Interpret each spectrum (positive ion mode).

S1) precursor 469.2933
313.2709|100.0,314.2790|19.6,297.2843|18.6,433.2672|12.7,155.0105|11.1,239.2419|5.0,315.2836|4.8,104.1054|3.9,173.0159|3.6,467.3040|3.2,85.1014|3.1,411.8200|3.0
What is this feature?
C22H46O8P+; most likely C22H45O8P as [M+H]+. No structure assigned. It comes off at 353 s.

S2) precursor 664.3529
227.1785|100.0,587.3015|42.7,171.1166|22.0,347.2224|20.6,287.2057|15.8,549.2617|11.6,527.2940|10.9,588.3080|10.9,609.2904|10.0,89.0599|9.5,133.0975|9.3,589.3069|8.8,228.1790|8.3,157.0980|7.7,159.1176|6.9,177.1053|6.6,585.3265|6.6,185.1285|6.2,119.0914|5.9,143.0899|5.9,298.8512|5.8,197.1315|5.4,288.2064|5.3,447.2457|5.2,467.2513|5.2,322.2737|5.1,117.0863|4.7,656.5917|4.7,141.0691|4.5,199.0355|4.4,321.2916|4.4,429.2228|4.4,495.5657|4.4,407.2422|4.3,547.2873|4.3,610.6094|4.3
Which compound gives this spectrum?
Best ion formula, uncertain: C31H54NO14+. Another ion of the same compound would help confirm this. Confidence 0.77. It comes off at 353 s.
Assigned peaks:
- 585.3265 C30H49O11+ loss of CH5NO3
- 547.2873 C30H43O9+ loss of CH11NO5
- 407.2422 C23H35O6+
- 347.2224 C24H29NO+•
- 322.2737 C20H36NO2+
- 227.1785 C17H23+
- 197.1315 C15H17+
- 171.1166 C13H15+
- 141.0691 C11H9+
- 89.0599 C4H9O2+

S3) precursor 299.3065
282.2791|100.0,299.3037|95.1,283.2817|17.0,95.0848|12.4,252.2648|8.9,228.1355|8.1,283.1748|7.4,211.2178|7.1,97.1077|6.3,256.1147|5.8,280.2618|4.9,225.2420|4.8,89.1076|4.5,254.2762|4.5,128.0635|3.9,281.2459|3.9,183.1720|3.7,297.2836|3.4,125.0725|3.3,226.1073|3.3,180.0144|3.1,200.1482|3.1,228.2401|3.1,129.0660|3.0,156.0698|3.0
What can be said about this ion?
C18H39N2O+; most likely C18H38N2O as [M+H]+. No structure assigned. Confidence 0.80. It comes off at 354 s.
Assigned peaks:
- 299.3037 C18H39N2O+ precursor
- 282.2791 C18H36NO+ loss of NH3
- 95.0848 C7H11+
- 89.1076 C4H13N2+

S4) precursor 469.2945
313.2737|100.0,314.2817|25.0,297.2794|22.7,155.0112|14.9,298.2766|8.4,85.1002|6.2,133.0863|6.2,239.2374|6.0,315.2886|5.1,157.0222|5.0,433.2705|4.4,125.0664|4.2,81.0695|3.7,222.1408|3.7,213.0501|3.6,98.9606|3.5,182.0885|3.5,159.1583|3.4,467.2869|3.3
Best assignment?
C22H46O8P+; most likely C22H45O8P as [M+H]+. No structure assigned. This scan alone may not settle the call. Confidence 0.81. It comes off at 354 s.
Candidates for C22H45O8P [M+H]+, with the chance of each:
- CCCCCCCCCCCCCCCC(=O)OCC(O)COP(=O)(O)CC(O)CO (0.32)
- CCCCCCCCCCCCCCCC(=O)OCCCOP(=O)(O)OCC(O)CO (0.10)
- not listed (0.58)
Assigned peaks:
- 433.2705 C22H42O6P+ loss of 2 H2O
- 315.2886 C19H39O3+ loss of C3H7O5P
- 313.2737 C19H37O3+ loss of C3H9O5P
- 133.0863 C6H13O3+
- 85.1002 C6H13+

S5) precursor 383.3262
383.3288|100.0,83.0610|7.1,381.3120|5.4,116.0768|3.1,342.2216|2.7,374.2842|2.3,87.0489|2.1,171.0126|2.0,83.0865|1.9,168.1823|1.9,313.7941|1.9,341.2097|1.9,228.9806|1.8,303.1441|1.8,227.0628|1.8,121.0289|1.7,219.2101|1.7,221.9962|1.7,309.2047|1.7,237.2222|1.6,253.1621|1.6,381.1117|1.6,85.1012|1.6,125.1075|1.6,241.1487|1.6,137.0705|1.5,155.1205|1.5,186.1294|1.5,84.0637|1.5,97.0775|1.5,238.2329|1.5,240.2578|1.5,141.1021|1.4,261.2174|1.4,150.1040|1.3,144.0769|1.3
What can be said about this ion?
Small ions: 141.1021 C7H13N2O+, 137.0705 C7H9N2O+, 125.1075 C7H13N2+, 85.1012 C6H13+. No formula scored well. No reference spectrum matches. It comes off at 355 s.

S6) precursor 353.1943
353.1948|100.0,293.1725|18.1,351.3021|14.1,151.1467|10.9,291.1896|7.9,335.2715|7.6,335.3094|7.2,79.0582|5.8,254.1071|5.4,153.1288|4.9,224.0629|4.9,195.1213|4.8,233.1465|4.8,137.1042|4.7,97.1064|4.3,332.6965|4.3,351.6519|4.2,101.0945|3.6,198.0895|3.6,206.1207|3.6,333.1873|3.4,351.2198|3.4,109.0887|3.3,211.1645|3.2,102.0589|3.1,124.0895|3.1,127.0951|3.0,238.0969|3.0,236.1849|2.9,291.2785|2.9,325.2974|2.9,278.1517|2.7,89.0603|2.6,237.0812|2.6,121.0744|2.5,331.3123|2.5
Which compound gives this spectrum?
Mass differences fit HF to 333.1873, C2H4O2 to 293.1725. No formula scored well. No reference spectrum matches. It comes off at 355 s.

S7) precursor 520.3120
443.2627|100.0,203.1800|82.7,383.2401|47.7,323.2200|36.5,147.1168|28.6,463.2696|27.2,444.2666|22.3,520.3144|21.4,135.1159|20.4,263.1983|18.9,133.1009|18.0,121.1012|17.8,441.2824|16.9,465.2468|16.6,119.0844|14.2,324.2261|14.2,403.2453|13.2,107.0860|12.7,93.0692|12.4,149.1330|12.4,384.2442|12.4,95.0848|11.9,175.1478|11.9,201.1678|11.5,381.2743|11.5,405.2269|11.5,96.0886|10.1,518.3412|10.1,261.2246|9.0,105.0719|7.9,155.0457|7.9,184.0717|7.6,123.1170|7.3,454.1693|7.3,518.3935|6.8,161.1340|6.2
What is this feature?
Best ion formula, uncertain: C25H46NO10+. This scan alone may not settle the call. Confidence 0.81. It comes off at 356 s.
Assigned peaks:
- 520.3144 C25H46NO10+ precursor
- 443.2627 C23H39O8+ loss of C2H7NO2
- 441.2824 C24H41O7+ loss of CH5NO3
- 405.2269 C23H33O6+ loss of C2H13NO4
- 403.2453 C24H35O5+ loss of CH11NO5
- 383.2401 C21H35O6+ loss of C4H11NO4
- 323.2200 C19H31O4+ loss of C6H15NO6
- 175.1478 C13H19+
- 149.1330 C11H17+
- 147.1168 C11H15+
- 135.1159 C10H15+
- 133.1009 C10H13+
- 123.1170 C9H15+
- 121.1012 C9H13+
- 119.0844 C9H11+
- 107.0860 C8H11+
- 95.0848 C7H11+
- 93.0692 C7H9+

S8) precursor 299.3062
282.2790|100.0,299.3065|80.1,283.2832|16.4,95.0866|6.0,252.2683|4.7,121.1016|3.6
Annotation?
Mass differences fit NH3 to 282.2790. Candidate ion formulas, none certain: C18H39N2O+ (score 0.84, explains 35%). The first would be C18H38N2O as [M+H]+. Under C18H39N2O+: fragments: 282.2790 C18H36NO+, 252.2683 C17H34N+. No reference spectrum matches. It comes off at 356 s.

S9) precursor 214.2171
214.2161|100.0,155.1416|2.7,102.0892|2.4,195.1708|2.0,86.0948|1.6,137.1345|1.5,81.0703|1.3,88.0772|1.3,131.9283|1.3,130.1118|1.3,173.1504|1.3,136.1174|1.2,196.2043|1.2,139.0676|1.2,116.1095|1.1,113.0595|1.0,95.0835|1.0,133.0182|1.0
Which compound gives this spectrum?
Best ion formula, uncertain: C13H28NO+. This scan alone may not settle the call. It comes off at 357 s.

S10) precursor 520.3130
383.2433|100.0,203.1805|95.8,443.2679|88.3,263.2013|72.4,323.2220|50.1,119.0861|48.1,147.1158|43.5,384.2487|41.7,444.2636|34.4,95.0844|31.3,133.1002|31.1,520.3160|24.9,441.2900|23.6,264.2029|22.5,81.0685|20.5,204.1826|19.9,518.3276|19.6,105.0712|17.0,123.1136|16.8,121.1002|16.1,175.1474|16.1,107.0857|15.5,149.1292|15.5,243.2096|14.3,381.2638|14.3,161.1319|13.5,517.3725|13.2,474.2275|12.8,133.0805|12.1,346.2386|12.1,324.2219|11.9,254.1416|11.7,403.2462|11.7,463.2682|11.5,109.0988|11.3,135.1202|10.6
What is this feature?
Best ion formula, uncertain: C25H46NO10+. This scan alone may not settle the call. It comes off at 357 s.

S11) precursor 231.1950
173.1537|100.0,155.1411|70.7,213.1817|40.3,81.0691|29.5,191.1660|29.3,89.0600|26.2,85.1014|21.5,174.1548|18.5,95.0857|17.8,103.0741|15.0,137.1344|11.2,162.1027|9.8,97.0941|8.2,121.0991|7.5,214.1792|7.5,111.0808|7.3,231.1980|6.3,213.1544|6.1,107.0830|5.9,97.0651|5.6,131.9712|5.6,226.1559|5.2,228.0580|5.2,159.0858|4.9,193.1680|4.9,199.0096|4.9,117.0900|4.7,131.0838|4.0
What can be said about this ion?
C13H27O3+; most likely C13H26O3 as [M+H]+. No structure assigned. Confidence 0.78. It comes off at 358 s.
Candidates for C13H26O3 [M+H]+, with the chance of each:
- 2-hydroxypropyl decanoate, CCCCCCCCCC(=O)OCC(C)O (0.07)
- not listed (0.93)
Assigned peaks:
- 173.1537 C10H21O2+ loss of C3H6O
- 117.0900 C6H13O2+ loss of C7H14O
- 111.0808 C7H11O+ loss of C6H16O2
- 103.0741 C5H11O2+ loss of C8H16O
- 97.0651 C6H9O+ loss of C7H18O2
- 95.0857 C7H11+ loss of C6H16O3
- 85.1014 C6H13+ loss of C7H14O3
- 81.0691 C6H9+ loss of C7H18O3

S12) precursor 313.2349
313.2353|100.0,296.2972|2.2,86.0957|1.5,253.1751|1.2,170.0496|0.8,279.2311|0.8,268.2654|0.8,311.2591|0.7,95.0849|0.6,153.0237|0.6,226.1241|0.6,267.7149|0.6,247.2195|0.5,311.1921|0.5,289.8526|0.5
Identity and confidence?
Small ions: 95.0849 C7H11+, 86.0957 C5H12N+. Often a marker: 86.0957 (leucine or isoleucine immonium); isomers are possible. No formula scored well. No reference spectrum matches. It comes off at 358 s.

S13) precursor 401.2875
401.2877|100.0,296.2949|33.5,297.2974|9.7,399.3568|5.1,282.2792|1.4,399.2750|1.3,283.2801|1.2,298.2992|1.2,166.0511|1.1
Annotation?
Ion formula C20H42NaO6+; adduct and structure open. Another ion of the same compound would help confirm this. It comes off at 360 s.

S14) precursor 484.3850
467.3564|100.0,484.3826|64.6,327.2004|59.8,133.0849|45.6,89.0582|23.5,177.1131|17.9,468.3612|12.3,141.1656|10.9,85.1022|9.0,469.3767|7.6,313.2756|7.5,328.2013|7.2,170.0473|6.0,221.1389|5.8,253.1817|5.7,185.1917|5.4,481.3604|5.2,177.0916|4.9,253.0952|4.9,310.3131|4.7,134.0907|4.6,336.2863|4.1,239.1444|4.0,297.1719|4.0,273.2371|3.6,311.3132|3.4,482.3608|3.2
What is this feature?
Best ion formula, uncertain: C24H54NO8+. This scan alone may not settle the call. Confidence 0.70. It comes off at 360 s.
Candidates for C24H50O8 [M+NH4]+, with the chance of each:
- CCCCCCCCCCOCCOCCOCCOCCOCCOCCOCCO (0.24)
- not listed (0.76)
Assigned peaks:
- 484.3826 C24H54NO8+ precursor
- 467.3564 C24H51O8+ loss of NH3
- 327.2004 C14H31O8+ loss of C10H23N
- 133.0849 C6H13O3+

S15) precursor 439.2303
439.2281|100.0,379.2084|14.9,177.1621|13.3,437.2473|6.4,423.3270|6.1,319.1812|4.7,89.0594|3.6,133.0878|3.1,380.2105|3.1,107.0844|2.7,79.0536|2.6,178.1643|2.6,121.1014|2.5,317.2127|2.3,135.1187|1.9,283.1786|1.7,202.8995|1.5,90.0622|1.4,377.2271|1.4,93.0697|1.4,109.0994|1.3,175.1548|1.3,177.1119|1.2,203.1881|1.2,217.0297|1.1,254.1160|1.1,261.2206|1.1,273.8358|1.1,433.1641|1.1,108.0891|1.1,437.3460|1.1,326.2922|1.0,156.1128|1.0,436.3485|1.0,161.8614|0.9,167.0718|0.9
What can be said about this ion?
Best ion formula, uncertain: C21H36NaO8+. It comes off at 362 s.

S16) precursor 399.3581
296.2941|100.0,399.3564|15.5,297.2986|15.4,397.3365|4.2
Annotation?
[M+H]+ of C23H46N2O3; probably pendecamaine, CCCCCCCCCCCCCCCC(=O)NCCC[N+](C)(C)CC(=O)[O-] or a near isomer. This scan alone may not settle the call. Confidence 0.78. It comes off at 362 s.
Candidates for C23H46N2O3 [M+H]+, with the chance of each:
- pendecamaine, CCCCCCCCCCCCCCCC(=O)NCCC[N+](C)(C)CC(=O)[O-] (0.78)
- not listed (0.22)
Assigned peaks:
- 399.3564 C23H47N2O3+ precursor
- 296.2941 C19H38NO+ loss of C4H9NO2

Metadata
Species: Homo sapiens
Instrument: maXis
Study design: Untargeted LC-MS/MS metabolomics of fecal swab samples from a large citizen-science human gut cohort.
Material: feces
Clinical group: unhealthy (not otherwise specified)
Extract: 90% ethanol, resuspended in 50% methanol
Title: AmericanGut3K dataset
Tags: Fecal
